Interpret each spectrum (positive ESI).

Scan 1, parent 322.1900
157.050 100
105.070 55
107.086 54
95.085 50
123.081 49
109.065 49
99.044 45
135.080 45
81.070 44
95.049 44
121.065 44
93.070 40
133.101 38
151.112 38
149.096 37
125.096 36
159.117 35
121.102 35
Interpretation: By mass alone: 159.117 C12H15+, 151.112 C10H15O+, 149.096 C10H13O+, 121.065 C8H9O+, 109.065 C7H9O+, 107.086 C8H11+, 105.070 C8H9+, 99.044 C5H7O2+, 95.085 C7H11+, 95.049 C6H7O+, 93.070 C7H9+, 81.070 C6H9+. No formula scored well. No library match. It comes off at 3.5 min.

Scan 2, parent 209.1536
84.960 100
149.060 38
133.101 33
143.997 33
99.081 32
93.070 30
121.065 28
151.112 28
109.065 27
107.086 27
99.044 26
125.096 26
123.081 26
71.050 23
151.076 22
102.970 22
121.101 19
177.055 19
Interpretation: Likely formula C13H20O2 ([M+H]+, ion C13H21O2+). (p = 0.91). It comes off at 3.5 min.
Fragment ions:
  71.050 C4H7O+ (C9H14O lost)
  93.070 C7H9+ (C6H12O2 lost)
  99.044 C5H7O2+ (C8H14 lost)
  99.081 C6H11O+ (C7H10O lost)
  107.086 C8H11+ (C5H10O2 lost)
  109.065 C7H9O+ (C6H12O lost)
  121.065 C8H9O+ (C5H12O lost)
  151.076 C9H11O2+ (C4H10 lost)
  151.112 C10H15O+ (C3H6O lost)

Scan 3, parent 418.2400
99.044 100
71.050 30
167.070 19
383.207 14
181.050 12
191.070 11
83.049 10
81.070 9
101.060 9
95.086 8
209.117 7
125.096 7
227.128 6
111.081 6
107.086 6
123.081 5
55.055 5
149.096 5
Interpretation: By mass alone: 111.081 C7H11O+, 107.086 C8H11+, 101.060 C5H9O2+, 99.044 C5H7O2+, 95.086 C7H11+, 83.049 C5H7O+, 81.070 C6H9+, 71.050 C4H7O+, 55.055 C4H7+. No formula scored well. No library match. It comes off at 3.5 min.

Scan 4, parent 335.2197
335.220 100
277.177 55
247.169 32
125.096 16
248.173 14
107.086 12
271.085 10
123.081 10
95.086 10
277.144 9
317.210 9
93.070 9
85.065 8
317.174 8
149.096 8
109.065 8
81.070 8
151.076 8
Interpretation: Tentative composition C18H32NaO4+. (p = 0.74). It comes off at 3.5 min.
Fragment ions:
  81.070 C6H9+
  85.065 C5H9O+
  93.070 C7H9+
  95.086 C7H11+
  107.086 C8H11+
  109.065 C7H9O+
  149.096 C10H13O+ (C8H19NaO3 lost)
  151.076 C9H11O2+ (C9H21NaO2 lost)
  247.169 C16H23O2+ (C2H9NaO2 lost)
  277.177 C15H26NaO3+ (C3H6O lost)
  317.210 C18H30NaO3+ (H2O lost)
  335.220 C18H32NaO4+ precursor

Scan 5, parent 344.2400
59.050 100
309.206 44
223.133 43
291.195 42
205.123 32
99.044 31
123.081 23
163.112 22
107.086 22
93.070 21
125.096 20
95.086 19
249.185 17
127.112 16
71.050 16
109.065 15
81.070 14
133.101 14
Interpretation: By mass alone: 127.112 C8H15O+, 109.065 C7H9O+, 107.086 C8H11+, 99.044 C5H7O2+, 95.086 C7H11+, 93.070 C7H9+, 81.070 C6H9+, 71.050 C4H7O+, 59.050 C3H7O+. No formula scored well. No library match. It comes off at 3.6 min.

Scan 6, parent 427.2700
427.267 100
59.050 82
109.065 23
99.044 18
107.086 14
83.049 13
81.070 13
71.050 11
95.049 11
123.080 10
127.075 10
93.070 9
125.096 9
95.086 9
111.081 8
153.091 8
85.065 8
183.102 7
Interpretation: Candidate ion formulas, none certain: C23H39O7+ (score 0.72, explains 100%); C24H35N4O3+ (score 0.23, explains 100%). Assuming C23H39O7+: fragments: 183.102 C10H15O3+, 153.091 C9H13O2+, 127.075 C7H11O2+, 111.081 C7H11O+, 109.065 C7H9O+, 107.086 C8H11+, 99.044 C5H7O2+, 95.086 C7H11+, 95.049 C6H7O+, 93.070 C7H9+, 85.065 C5H9O+, 83.049 C5H7O+, 81.070 C6H9+, 71.050 C4H7O+, 59.050 C3H7O+. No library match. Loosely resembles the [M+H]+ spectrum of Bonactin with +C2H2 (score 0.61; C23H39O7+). It comes off at 3.6 min.

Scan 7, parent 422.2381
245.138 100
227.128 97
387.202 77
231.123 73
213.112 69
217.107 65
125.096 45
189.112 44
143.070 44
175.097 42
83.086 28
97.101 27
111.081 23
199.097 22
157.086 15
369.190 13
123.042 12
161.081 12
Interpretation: Tentative composition C19H36NO9+. It comes off at 3.5 min.
Fragment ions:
  83.086 C6H11+
  97.101 C7H13+
  111.081 C7H11O+
  143.070 C7H11O3+
  157.086 C8H13O3+
  161.081 C7H13O4+
  175.097 C8H15O4+
  189.112 C9H17O4+
  199.097 C10H15O4+
  213.112 C11H17O4+
  217.107 C10H17O5+
  227.128 C12H19O4+ (C7H17NO5 lost)
  231.123 C11H19O5+ (C8H17NO4 lost)
  245.138 C12H21O5+ (C7H15NO4 lost)
  369.190 C19H29O7+ (2 H2O + NH3 lost)
  387.202 C19H31O8+ (H2O + NH3 lost)

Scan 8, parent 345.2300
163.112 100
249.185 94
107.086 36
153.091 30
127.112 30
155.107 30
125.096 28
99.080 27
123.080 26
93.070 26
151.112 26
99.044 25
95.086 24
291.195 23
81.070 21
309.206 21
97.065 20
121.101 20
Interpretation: By mass alone: 155.107 C9H15O2+, 151.112 C10H15O+, 127.112 C8H15O+, 107.086 C8H11+, 99.080 C6H11O+, 99.044 C5H7O2+, 97.065 C6H9O+, 95.086 C7H11+, 93.070 C7H9+, 81.070 C6H9+. No formula scored well. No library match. It comes off at 3.5 min.

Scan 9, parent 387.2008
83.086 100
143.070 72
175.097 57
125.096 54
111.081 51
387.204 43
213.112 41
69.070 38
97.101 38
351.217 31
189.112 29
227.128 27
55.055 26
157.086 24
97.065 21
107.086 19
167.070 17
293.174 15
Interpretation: Likely formula C19H30O8 ([M+H]+, ion C19H31O8+). (p = 0.77). It comes off at 3.5 min.
Fragment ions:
  55.055 C4H7+
  69.070 C5H9+
  83.086 C6H11+
  97.065 C6H9O+
  97.101 C7H13+
  107.086 C8H11+
  111.081 C7H11O+
  143.070 C7H11O3+
  157.086 C8H13O3+
  167.070 C9H11O3+
  175.097 C8H15O4+
  189.112 C9H17O4+ (C10H14O4 lost)
  213.112 C11H17O4+ (C8H14O4 lost)
  227.128 C12H19O4+ (C7H12O4 lost)
  293.174 C17H25O4+ (C2H6O4 lost)
  387.204 C19H31O8+ precursor

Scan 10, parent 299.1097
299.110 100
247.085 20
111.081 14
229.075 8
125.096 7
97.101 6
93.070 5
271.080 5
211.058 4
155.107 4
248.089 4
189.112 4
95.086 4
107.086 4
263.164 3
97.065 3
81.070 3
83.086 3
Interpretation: Tentative composition C12H20NaO7+. (p = 0.90). It comes off at 3.4 min.
Fragment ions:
  81.070 C6H9+
  83.086 C6H11+
  93.070 C7H9+
  95.086 C7H11+
  97.065 C6H9O+
  97.101 C7H13+
  107.086 C8H11+ (C4H9NaO7 lost)
  111.081 C7H11O+ (C5H9NaO6 lost)
  155.107 C9H15O2+ (C3H5NaO5 lost)
  189.112 C9H17O4+ (C3H3NaO3 lost)
  211.058 C8H12NaO5+ (C4H8O2 lost)
  271.080 C10H16NaO7+ (C2H4 lost)
  299.110 C12H20NaO7+ precursor

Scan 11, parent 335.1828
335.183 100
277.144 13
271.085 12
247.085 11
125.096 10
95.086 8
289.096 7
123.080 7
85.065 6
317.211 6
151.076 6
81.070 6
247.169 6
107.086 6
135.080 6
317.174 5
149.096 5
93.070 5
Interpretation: Likely formula C17H28O5 ([M+Na]+, ion C17H28NaO5+). This ion alone may not settle the call. (p = 0.85). It comes off at 3.4 min.
Fragment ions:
  81.070 C6H9+
  85.065 C5H9O+
  93.070 C7H9+
  95.086 C7H11+
  107.086 C8H11+
  135.080 C9H11O+
  149.096 C10H13O+ (C7H15NaO4 lost)
  151.076 C9H11O2+ (C8H17NaO3 lost)
  247.169 C16H23O2+ (CH5NaO3 lost)
  335.183 C17H28NaO5+ precursor

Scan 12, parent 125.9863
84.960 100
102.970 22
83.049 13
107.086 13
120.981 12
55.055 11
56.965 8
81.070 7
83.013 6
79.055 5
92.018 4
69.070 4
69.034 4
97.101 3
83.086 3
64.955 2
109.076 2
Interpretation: No formula scored well. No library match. It comes off at 3.6 min.

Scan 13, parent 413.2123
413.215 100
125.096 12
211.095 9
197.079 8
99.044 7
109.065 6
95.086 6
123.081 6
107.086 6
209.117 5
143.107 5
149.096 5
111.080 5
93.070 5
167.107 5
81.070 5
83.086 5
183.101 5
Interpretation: Tentative composition C19H34NaO8+. This ion alone may not settle the call. (p = 0.67). It comes off at 3.5 min.
Fragment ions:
  81.070 C6H9+
  83.086 C6H11+
  93.070 C7H9+
  95.086 C7H11+
  99.044 C5H7O2+
  107.086 C8H11+
  109.065 C7H9O+
  111.080 C7H11O+
  143.107 C8H15O2+
  149.096 C10H13O+
  167.107 C10H15O2+
  183.101 C10H15O3+
  197.079 C8H14NaO4+
  209.117 C12H17O3+
  211.095 C9H16NaO4+
  413.215 C19H34NaO8+ precursor

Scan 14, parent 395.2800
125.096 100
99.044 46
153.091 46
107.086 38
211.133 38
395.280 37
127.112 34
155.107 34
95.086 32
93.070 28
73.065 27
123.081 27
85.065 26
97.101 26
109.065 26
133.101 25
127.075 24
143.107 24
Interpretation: Likely formula C23H38O5 ([M+H]+, ion C23H39O5+). A better scan would help confirm this. (p = 0.77). It comes off at 3.6 min.
Fragment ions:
  73.065 C4H9O+
  85.065 C5H9O+
  93.070 C7H9+
  95.086 C7H11+
  97.101 C7H13+
  99.044 C5H7O2+
  107.086 C8H11+
  109.065 C7H9O+
  127.075 C7H11O2+
  127.112 C8H15O+
  143.107 C8H15O2+
  153.091 C9H13O2+
  155.107 C9H15O2+
  211.133 C12H19O3+ (C11H20O2 lost)
  395.280 C23H39O5+ precursor

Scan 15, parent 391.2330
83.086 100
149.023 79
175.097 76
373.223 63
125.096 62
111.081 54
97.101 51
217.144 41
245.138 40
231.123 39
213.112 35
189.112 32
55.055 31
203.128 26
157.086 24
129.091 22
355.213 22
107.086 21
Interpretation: Tentative composition C19H35O8+. It comes off at 3.5 min.
Fragment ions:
  55.055 C4H7+
  83.086 C6H11+
  97.101 C7H13+
  107.086 C8H11+
  111.081 C7H11O+
  129.091 C7H13O2+
  149.023 C8H5O3+
  157.086 C8H13O3+
  175.097 C8H15O4+
  189.112 C9H17O4+
  203.128 C10H19O4+ (C9H16O4 lost)
  213.112 C11H17O4+ (C8H18O4 lost)
  217.144 C11H21O4+ (C8H14O4 lost)
  231.123 C11H19O5+ (C8H16O3 lost)
  245.138 C12H21O5+ (C7H14O3 lost)
  355.213 C19H31O6+ (2 H2O lost)
  373.223 C19H33O7+ (H2O lost)

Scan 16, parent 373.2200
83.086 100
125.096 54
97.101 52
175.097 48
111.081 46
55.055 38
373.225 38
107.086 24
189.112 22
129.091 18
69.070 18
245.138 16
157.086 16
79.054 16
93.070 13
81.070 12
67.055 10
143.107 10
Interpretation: Tentative composition C19H33O7+. (p = 0.88). It comes off at 3.5 min.
Fragment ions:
  55.055 C4H7+
  67.055 C5H7+
  69.070 C5H9+
  79.054 C6H7+
  81.070 C6H9+
  83.086 C6H11+
  93.070 C7H9+
  97.101 C7H13+
  107.086 C8H11+
  111.081 C7H11O+
  129.091 C7H13O2+
  143.107 C8H15O2+
  157.086 C8H13O3+
  175.097 C8H15O4+ (C11H18O3 lost)
  189.112 C9H17O4+ (C10H16O3 lost)
  245.138 C12H21O5+ (C7H12O2 lost)
  373.225 C19H33O7+ precursor

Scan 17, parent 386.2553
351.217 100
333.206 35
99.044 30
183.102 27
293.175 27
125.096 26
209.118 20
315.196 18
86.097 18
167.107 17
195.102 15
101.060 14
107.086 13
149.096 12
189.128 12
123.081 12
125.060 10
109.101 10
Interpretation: Tentative composition C20H36NO6+. (p = 0.85). It comes off at 3.6 min.
Fragment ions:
  99.044 C5H7O2+
  101.060 C5H9O2+
  107.086 C8H11+
  109.101 C8H13+
  125.060 C7H9O2+
  149.096 C10H13O+
  167.107 C10H15O2+
  183.102 C10H15O3+
  189.128 C13H17O+ (C7H19NO5 lost)
  195.102 C11H15O3+ (C9H21NO3 lost)
  209.118 C12H17O3+ (C8H19NO3 lost)
  293.175 C17H25O4+ (C3H11NO2 lost)
  315.196 C20H27O3+ (H9NO3 lost)
  333.206 C20H29O4+ (2 H2O + NH3 lost)
  351.217 C20H31O5+ (H2O + NH3 lost)

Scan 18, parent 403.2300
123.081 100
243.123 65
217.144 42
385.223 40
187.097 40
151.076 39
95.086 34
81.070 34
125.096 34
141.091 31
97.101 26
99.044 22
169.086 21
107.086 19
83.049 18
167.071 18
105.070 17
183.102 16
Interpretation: By mass alone: 141.091 C8H13O2+, 107.086 C8H11+, 105.070 C8H9+, 99.044 C5H7O2+, 97.101 C7H13+, 95.086 C7H11+, 83.049 C5H7O+, 81.070 C6H9+. No formula scored well. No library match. It comes off at 3.6 min.

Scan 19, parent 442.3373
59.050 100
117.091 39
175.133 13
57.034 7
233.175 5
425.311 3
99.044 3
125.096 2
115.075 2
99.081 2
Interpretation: Likely PPG (7), CC(O)COC(C)COC(C)COC(C)COC(C)COC(C)COC(C)CO (C21H44O8, [M+NH4]+). Likely class: Organooxygen compounds. (p = 0.71). It comes off at 3.5 min.
Fragment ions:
  57.034 C3H5O+
  59.050 C3H7O+
  117.091 C6H13O2+
  175.133 C9H19O3+
  233.175 C12H25O4+
Chance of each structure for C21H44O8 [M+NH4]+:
  71% PPG (7), CC(O)COC(C)COC(C)COC(C)COC(C)COC(C)COC(C)CO
  5% CC(O)COCC(C)OCC(C)OCC(C)OCC(C)OCC(C)OCC(C)O
  24% other

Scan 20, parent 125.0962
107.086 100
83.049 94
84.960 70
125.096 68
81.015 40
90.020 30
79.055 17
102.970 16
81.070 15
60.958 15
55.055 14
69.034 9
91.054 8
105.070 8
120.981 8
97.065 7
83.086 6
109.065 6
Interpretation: Likely formula C8H12O ([M+H]+, ion C8H13O+). (p = 0.80). It comes off at 3.5 min.
Fragment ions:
  55.055 C4H7+ (C4H6O lost)
  69.034 C4H5O+ (C4H8 lost)
  79.055 C6H7+ (C2H6O lost)
  81.070 C6H9+ (C2H4O lost)
  83.049 C5H7O+ (C3H6 lost)
  83.086 C6H11+ (C2H2O lost)
  91.054 C7H7+ (CH6O lost)
  97.065 C6H9O+ (C2H4 lost)
  107.086 C8H11+ (H2O lost)
  109.065 C7H9O+ (CH4 lost)
Chance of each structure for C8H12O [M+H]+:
  8% 3,6-dimethylcyclohex-3-en-1-one, CC1=CCC(C)C(=O)C1
  5% 4,5-dimethylcyclohex-3-en-1-one, CC1=CCC(=O)CC1C
  4% 3-Isopropyl-2-cyclopenten-1-one, CC(C)C1=CC(=O)CC1
  83% other

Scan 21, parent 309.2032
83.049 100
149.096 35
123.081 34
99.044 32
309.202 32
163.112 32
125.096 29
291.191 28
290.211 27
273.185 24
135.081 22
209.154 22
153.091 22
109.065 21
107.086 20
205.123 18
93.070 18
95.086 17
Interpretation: By mass alone: 109.065 C7H9O+, 107.086 C8H11+, 99.044 C5H7O2+, 95.086 C7H11+, 93.070 C7H9+, 83.049 C5H7O+. Candidate ion formulas, none certain: C16H30NaO4+ (score 0.09, explains 85%). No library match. It comes off at 3.5 min.

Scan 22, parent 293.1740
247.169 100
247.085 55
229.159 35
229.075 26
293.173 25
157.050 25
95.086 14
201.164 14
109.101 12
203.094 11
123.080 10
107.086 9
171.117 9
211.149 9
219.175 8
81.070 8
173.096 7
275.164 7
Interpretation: Tentative composition C17H25O4+. A better scan would help confirm this. (p = 0.73). It comes off at 3.5 min.
Fragment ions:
  81.070 C6H9+
  95.086 C7H11+ (C10H14O4 lost)
  107.086 C8H11+ (C9H14O4 lost)
  109.101 C8H13+ (C9H12O4 lost)
  157.050 C7H9O4+ (C10H16 lost)
  171.117 C13H15+ (C4H10O4 lost)
  173.096 C12H13O+ (C5H12O3 lost)
  201.164 C15H21+ (C2H4O4 lost)
  211.149 C16H19+ (CH6O4 lost)
  219.175 C15H23O+ (C2H2O3 lost)
  229.159 C16H21O+ (CH2O2 + H2O lost)
  247.169 C16H23O2+ (CH2O2 lost)
  275.164 C17H23O3+ (H2O lost)
  293.173 C17H25O4+ precursor

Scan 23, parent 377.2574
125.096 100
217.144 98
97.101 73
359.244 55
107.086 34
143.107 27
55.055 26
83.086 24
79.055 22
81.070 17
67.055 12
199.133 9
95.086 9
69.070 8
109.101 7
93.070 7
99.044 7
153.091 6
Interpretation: By mass alone: 143.107 C8H15O2+, 109.101 C8H13+, 107.086 C8H11+, 99.044 C5H7O2+, 97.101 C7H13+, 95.086 C7H11+, 93.070 C7H9+, 83.086 C6H11+, 81.070 C6H9+, 79.055 C6H7+, 69.070 C5H9+, 67.055 C5H7+, 55.055 C4H7+. No formula scored well. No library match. It comes off at 3.6 min.

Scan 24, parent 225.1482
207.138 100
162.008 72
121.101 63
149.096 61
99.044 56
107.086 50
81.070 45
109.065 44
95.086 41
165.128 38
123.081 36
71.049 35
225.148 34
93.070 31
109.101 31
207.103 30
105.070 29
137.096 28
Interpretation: Likely formula C13H20O3 ([M+H]+, ion C13H21O3+). (p = 0.75). It comes off at 3.5 min.
Fragment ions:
  71.049 C4H7O+ (C9H14O2 lost)
  81.070 C6H9+ (C7H12O3 lost)
  93.070 C7H9+ (C6H12O3 lost)
  95.086 C7H11+ (C6H10O3 lost)
  99.044 C5H7O2+ (C8H14O lost)
  105.070 C8H9+ (C5H12O3 lost)
  107.086 C8H11+ (C5H10O3 lost)
  109.065 C7H9O+ (C6H12O2 lost)
  109.101 C8H13+ (C5H8O3 lost)
  137.096 C9H13O+ (C4H8O2 lost)
  149.096 C10H13O+ (C3H8O2 lost)
  165.128 C11H17O+ (C2H4O2 lost)
  207.138 C13H19O2+ (H2O lost)
  225.148 C13H21O3+ precursor

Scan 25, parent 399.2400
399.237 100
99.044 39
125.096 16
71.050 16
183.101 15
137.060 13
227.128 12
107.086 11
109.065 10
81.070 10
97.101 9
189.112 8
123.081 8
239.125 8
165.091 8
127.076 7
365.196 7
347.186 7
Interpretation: Tentative composition C21H35O7+. A better scan would help confirm this. (p = 0.66). It comes off at 3.6 min.
Fragment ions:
  71.050 C4H7O+
  81.070 C6H9+
  97.101 C7H13+
  99.044 C5H7O2+
  107.086 C8H11+
  109.065 C7H9O+
  127.076 C7H11O2+
  137.060 C8H9O2+
  165.091 C10H13O2+
  189.112 C9H17O4+
  227.128 C12H19O4+ (C9H16O3 lost)
  347.186 C20H27O5+ (CH8O2 lost)
  365.196 C20H29O6+ (CH6O lost)
  399.237 C21H35O7+ precursor

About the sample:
Organism or sample type: Homo sapiens
Mass spectrometer: Q Exactive
Run details: clinical group: healthy; extract: ethanol-water (9:1); method: C18 positive ESI, Q Exactive; material: vagina
Study: Amerindians UrbanizationGradient
